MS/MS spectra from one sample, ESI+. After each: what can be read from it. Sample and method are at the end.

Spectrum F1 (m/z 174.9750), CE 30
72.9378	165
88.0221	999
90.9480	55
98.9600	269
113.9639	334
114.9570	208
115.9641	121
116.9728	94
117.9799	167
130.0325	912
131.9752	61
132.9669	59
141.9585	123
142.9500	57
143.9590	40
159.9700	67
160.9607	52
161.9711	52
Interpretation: Reads as inorganic or metal-containing ion. (p = 0.80) The spectrum may be mixed. RT = 1135 s

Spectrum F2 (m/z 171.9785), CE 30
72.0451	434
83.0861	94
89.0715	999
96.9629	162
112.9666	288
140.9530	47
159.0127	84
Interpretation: No formula scored well. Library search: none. The spectrum may be mixed. RT = 1137 s

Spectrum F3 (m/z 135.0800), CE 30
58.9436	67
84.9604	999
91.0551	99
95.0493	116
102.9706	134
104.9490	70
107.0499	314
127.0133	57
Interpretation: Ion formula C9H11O+; adduct and structure open. Much of the strong signal is not assigned to this ion. RT = 1163 s

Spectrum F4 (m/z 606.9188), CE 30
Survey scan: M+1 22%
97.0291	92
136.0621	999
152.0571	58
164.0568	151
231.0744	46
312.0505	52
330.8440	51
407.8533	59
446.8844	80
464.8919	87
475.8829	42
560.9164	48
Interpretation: Fragments with one fitting formula: 164.0568 C6H6N5O+, 136.0621 C5H6N5+, 97.0291 C5H5O2+. Possible markers: 136.0621 (protonated adenine). No formula scored well. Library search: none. RT = 1172 s

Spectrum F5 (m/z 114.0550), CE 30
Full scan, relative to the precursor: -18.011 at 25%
68.0503	225	C4H6N+ (loss of CH2O2)
69.0706	373
72.9378	372
79.0549	360
82.0298	999	C4H4NO+ (loss of CH4O)
86.0606	251	C4H8NO+ (loss of CO)
90.9480	322
Interpretation: Ion formula probably C5H8NO2+. Possibly formed in the source. (p = 0.64). RT = 1179 s

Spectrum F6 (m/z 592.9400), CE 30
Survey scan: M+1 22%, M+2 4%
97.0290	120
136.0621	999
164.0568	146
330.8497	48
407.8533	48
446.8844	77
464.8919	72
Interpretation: Fragments with one fitting formula: 164.0568 C6H6N5O+, 136.0621 C5H6N5+, 97.0290 C5H5O2+. Possible markers: 136.0621 (protonated adenine). No formula scored well. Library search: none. RT = 1188 s

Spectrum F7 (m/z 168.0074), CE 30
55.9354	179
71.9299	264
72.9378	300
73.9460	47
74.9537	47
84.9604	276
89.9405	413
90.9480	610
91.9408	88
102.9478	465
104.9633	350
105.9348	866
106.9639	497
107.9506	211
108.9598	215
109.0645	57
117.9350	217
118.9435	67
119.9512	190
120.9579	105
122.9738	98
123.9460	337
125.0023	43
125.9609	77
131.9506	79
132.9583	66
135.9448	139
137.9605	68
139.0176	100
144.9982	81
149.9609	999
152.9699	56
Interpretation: Reads as inorganic or metal-containing ion. (p = 0.80). RT = 1221 s

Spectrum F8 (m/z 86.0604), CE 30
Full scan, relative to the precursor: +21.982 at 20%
56.0502	17	C3H6N+ (loss of CH2O)
57.0345	16	C3H5O+ (loss of CH3N)
58.0663	24	C3H8N+ (loss of CO)
64.8909	13
69.0342	49	C4H5O+ (loss of NH3)
71.9524	14
86.0606	999	C4H8NO+ precursor
Interpretation: C4H8NO+; most likely C4H7NO as [M+H]+. No structure assigned. (p = 0.77). RT = 1221 s.
Chance of each structure for C4H7NO [M+H]+: Methacrylamide, C=C(C)C(N)=O: 0.14; 2-methylazetidin-3-one, CC1NCC1=O: 0.04; crotonoamide, CC=CC(N)=O: 0.04; 2-(aminomethyl)prop-2-enal, C=C(C=O)CN: 0.04; 2-aminocyclopropane-1-carbaldehyde, NC1CC1C=O: 0.04; not listed: 0.70

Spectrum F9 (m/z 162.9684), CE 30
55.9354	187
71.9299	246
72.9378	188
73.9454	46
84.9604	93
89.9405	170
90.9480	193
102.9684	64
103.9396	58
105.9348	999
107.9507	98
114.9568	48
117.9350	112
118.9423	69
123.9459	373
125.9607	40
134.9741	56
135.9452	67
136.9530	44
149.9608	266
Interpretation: Reads as inorganic or metal-containing ion. (p = 0.80). RT = 1245 s

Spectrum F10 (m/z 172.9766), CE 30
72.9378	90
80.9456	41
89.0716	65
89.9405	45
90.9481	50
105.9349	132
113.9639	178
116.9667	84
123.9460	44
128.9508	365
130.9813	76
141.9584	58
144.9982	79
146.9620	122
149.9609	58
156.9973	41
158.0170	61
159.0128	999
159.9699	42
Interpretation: Reads as inorganic or metal-containing ion. (p = 0.80). RT = 1258 s

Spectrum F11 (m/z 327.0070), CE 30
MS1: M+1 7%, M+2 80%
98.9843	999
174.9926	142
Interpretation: Ion formula probably C9H19Cl3O4P+. Likely class: Organic phosphoric acids and derivatives. (p = 0.88). RT = 1267 s.
Chance of each structure for C9H18Cl3O4P [M+H]+: Tris(1-chloro-2-propyl)phosphate, CC(CCl)OP(=O)(OC(C)CCl)OC(C)CCl: 0.30; Tris(2-chloropropyl) phosphate, CC(Cl)COP(=O)(OCC(C)Cl)OCC(C)Cl: 0.04; not listed: 0.66

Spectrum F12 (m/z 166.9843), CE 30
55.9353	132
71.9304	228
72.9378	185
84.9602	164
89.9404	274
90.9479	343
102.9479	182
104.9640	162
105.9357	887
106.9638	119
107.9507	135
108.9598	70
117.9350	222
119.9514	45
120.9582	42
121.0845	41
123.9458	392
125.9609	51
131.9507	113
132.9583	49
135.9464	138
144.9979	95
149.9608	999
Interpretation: Reads as inorganic or metal-containing ion. (p = 0.80). RT = 1288 s

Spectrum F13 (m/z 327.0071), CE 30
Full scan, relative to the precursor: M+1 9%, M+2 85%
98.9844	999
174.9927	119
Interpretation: [M+H]+ of C9H18Cl3O4P; a weak lead is Tris(1-chloro-2-propyl)phosphate, CC(CCl)OP(=O)(OC(C)CCl)OC(C)CCl or something close to it. (p = 0.51). RT = 1307 s.
Chance of each structure for C9H18Cl3O4P [M+H]+: Tris(1-chloro-2-propyl)phosphate, CC(CCl)OP(=O)(OC(C)CCl)OC(C)CCl: 0.40; Tris(2-chloropropyl) phosphate, CC(Cl)COP(=O)(OCC(C)Cl)OCC(C)Cl: 0.10; not listed: 0.50

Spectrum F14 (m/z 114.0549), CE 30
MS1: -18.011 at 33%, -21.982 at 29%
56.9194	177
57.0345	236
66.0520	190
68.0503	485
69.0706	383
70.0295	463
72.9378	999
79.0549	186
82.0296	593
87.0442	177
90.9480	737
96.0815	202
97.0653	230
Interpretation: Ion formula probably C5H8NO2+. RT = 1362 s

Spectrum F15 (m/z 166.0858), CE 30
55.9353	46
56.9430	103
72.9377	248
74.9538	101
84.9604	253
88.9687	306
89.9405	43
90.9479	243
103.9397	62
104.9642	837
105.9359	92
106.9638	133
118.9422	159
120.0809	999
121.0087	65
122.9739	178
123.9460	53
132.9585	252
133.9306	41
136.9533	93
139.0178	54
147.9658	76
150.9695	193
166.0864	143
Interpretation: [M+H]+ of C9H11NO2, probably Phenylalanine, NC(Cc1ccccc1)C(=O)O. Much of the strong signal is not assigned to this ion. RT = 1374 s

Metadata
Organism: Homo sapiens
Mass spectrometer: Agilent 6545 QTOF
Extract: 80% methanol
Strain: MDA-MB-231
Material: breast cancer cells
Genotype: control (empty vector)
This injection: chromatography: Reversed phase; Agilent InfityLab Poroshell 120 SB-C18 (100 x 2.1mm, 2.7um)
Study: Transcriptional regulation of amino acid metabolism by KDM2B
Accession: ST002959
